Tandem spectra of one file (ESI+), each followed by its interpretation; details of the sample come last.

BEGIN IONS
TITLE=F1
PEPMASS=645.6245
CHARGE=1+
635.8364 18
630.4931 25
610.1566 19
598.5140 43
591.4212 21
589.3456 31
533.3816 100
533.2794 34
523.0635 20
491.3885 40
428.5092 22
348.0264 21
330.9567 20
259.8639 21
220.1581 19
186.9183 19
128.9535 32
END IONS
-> Composition C40H82N2NaO2+; not identified further. Another ion of the same compound would help confirm this. It comes off at 38.7 min.

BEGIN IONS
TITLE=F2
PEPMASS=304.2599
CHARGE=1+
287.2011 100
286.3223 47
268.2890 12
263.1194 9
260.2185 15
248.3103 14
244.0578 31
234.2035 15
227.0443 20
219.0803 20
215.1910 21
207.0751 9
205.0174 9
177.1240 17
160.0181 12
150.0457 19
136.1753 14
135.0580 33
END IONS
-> Composition C18H35NNaO+; not identified further. Another ion of the same compound would help confirm this. Much of the strong signal is not assigned to this ion. It comes off at 39.6 min.

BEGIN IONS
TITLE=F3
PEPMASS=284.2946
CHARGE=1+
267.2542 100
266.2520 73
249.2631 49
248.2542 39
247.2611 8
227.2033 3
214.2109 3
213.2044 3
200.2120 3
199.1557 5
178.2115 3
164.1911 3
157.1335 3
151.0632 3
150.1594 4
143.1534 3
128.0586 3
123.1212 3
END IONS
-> Ion formula probably C18H38NO+. A better scan would help confirm this. Much of the strong signal is not assigned to this ion. It comes off at 39.6 min.

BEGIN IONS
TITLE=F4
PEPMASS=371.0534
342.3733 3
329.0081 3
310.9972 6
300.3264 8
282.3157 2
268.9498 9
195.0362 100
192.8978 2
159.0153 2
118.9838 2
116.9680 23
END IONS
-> Reads as metal adduct ion. It comes off at 39.8 min.

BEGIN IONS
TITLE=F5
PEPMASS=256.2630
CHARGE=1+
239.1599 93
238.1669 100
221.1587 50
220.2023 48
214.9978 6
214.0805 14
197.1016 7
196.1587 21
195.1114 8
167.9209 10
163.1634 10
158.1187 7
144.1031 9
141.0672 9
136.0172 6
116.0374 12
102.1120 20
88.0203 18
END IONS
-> Ion formula probably C16H34NO+. A better scan would help confirm this. Much of the strong signal is not assigned to this ion. It comes off at 39.8 min.

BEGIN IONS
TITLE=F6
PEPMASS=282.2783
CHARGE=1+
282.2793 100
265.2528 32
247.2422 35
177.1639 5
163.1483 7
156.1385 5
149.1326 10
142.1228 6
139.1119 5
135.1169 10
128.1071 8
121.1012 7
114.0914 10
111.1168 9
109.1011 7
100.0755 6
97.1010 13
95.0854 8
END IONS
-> Mass differences fit NH3 to 265.2528, H2O + NH3 to 247.2422. A weak lead: FA 18:1 amide, C18H35NO, [M+H]+. It comes off at 38.6 min.

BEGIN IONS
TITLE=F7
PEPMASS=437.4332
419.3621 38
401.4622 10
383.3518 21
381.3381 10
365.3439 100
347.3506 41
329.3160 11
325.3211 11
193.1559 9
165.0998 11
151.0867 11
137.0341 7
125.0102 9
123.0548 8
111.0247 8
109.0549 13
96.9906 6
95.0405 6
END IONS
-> Ion formula probably C29H57O2+. A better scan would help confirm this. Much of the strong signal is not assigned to this ion. It comes off at 39.1 min.

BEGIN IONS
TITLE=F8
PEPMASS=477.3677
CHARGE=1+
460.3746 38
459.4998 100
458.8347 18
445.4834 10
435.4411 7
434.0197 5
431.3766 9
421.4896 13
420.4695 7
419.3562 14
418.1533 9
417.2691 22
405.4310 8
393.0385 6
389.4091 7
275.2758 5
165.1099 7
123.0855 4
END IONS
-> Ion formula probably C28H49N2O4+. A better scan would help confirm this. It comes off at 38.9 min.

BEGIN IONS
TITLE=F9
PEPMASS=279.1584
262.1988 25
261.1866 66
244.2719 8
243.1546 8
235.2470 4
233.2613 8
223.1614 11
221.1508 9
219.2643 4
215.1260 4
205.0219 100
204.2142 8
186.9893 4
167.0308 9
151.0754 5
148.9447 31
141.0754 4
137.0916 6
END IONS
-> Composition C16H23O4+; not identified further. A better scan would help confirm this. Much of the strong signal is not assigned to this ion. It comes off at 38.6 min.

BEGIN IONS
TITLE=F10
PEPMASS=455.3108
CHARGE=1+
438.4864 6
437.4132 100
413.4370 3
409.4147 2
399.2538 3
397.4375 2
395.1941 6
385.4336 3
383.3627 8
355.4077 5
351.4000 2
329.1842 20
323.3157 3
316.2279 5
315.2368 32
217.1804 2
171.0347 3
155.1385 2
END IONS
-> Ion formula probably C27H44NaO4+. A better scan would help confirm this. It comes off at 40.5 min.

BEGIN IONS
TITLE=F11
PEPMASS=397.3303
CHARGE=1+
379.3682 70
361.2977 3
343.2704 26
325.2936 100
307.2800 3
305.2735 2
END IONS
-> Composition C24H45O4+; not identified further. A better scan would help confirm this. Much of the strong signal is not assigned to this ion. It comes off at 38.9 min.

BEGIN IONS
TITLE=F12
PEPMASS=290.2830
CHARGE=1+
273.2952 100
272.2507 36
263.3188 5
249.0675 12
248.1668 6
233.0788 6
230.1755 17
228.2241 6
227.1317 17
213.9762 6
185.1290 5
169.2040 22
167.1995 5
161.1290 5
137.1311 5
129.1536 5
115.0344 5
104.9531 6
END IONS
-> Ion formula probably C20H36N+. Much of the strong signal is not assigned to this ion. It comes off at 39.1 min.

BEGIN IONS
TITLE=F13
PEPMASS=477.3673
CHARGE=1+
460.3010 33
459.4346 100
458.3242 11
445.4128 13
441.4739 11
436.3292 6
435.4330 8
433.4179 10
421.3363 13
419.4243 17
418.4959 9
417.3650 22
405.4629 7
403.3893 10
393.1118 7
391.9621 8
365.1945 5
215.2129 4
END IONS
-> Ion formula probably C28H49N2O4+. A better scan would help confirm this. It comes off at 40.0 min.

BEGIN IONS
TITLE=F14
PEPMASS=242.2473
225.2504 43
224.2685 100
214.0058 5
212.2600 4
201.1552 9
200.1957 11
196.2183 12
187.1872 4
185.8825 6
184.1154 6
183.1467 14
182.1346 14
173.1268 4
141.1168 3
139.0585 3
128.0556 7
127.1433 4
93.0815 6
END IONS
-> Ion formula probably C15H32NO+. A better scan would help confirm this. Much of the strong signal is not assigned to this ion. It comes off at 40.0 min.

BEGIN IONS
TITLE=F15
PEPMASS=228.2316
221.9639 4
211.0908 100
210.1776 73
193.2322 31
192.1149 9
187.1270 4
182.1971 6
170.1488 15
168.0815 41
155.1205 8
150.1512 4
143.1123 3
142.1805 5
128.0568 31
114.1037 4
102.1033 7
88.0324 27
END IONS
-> Ion formula probably C14H30NO+. A better scan would help confirm this. Much of the strong signal is not assigned to this ion. It comes off at 39.4 min.

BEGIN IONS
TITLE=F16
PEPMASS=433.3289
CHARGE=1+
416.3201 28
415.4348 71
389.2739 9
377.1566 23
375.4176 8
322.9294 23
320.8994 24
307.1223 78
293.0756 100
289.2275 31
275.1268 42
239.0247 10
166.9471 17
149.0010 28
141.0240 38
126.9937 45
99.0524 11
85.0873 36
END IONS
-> Ion formula probably C27H45O4+. A better scan would help confirm this. Much of the strong signal is not assigned to this ion. It comes off at 40.0 min.

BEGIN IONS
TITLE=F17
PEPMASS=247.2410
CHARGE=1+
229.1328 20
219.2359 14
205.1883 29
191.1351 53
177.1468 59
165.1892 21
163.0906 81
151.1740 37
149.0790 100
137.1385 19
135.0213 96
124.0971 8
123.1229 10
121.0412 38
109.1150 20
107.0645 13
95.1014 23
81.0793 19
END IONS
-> Composition C18H31+; not identified further. A better scan would help confirm this. Much of the strong signal is not assigned to this ion. It comes off at 39.3 min.

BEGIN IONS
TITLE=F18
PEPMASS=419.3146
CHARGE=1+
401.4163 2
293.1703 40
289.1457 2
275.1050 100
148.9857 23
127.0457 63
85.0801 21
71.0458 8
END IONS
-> Ion formula probably C26H43O4+. A better scan would help confirm this. Much of the strong signal is not assigned to this ion. It comes off at 39.7 min.

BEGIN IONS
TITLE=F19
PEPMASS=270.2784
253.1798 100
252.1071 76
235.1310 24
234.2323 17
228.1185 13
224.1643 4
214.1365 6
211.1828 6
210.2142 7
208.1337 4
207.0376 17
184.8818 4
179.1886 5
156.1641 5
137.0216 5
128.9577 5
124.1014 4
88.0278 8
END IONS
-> Ion formula probably C17H36NO+. A better scan would help confirm this. Much of the strong signal is not assigned to this ion. It comes off at 39.4 min.

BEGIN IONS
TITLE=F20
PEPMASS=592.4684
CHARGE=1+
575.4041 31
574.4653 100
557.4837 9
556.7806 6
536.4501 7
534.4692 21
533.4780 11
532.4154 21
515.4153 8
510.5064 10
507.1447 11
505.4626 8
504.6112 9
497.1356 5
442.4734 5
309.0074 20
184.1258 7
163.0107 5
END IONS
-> Composition C32H67NO6P+; not identified further. A better scan would help confirm this. It comes off at 40.4 min.

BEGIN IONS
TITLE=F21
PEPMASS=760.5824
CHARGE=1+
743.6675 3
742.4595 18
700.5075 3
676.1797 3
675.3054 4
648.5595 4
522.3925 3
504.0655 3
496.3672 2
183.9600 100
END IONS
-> Composition C42H83NO8P+; not identified further. A better scan would help confirm this. Much of the strong signal is not assigned to this ion. It comes off at 39.9 min.

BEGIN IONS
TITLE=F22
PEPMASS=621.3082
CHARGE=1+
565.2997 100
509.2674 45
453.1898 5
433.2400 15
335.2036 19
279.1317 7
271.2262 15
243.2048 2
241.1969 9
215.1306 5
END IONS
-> Composition C33H51O7P2+; not identified further. A better scan would help confirm this. It comes off at 38.8 min.

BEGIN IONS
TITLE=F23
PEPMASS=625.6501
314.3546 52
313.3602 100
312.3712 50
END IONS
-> Ion formula probably C40H83N2O2+. What was isolated is the M+2 isotope of that ion. It comes off at 38.8 min.

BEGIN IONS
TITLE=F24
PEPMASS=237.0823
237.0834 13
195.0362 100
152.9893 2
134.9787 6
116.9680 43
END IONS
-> Reads as calcium adduct ion (CaC8H21O3S+). It comes off at 39.0 min.

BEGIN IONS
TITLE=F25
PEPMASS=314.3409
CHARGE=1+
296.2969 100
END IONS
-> Ion formula probably C20H44NO+. A better scan would help confirm this. Much of the strong signal is not assigned to this ion. It comes off at 39.9 min.

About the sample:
Sample origin: Homo sapiens
Acquired on: LTQ Orbitrap Velos
Sample: method: lipidomics, positive mode; treatment: MERS-CoV delta35 mutant infection; material: Calu-3 2B4 cells; time: 18 hours
Study: Human Calu-3 cell lipidome response to an icMERS coronavirus
Keywords: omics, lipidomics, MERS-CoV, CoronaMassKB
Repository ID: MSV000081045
